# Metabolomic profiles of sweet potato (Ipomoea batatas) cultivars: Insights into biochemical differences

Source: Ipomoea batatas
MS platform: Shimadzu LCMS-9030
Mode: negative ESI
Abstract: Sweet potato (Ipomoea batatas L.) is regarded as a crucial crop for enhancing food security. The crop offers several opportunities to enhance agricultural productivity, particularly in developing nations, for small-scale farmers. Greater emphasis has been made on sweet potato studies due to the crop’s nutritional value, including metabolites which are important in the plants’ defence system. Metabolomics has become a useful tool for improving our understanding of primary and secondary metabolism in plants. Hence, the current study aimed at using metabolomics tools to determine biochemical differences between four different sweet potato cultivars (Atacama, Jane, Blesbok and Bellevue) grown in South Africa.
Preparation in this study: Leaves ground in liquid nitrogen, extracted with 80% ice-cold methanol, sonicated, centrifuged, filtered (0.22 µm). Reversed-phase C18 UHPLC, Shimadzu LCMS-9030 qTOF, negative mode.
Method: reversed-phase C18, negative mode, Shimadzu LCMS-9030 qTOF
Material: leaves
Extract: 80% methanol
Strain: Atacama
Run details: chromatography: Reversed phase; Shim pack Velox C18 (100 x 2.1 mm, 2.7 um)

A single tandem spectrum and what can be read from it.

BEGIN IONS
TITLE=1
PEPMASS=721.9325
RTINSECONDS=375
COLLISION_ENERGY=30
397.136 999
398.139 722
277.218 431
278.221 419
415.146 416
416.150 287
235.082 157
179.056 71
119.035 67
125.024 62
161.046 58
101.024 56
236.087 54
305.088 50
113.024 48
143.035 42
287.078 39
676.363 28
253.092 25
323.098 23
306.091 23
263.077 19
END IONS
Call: Likely multiply charged ion. Another ion of the same compound would help confirm this. The spectrum may be mixed.
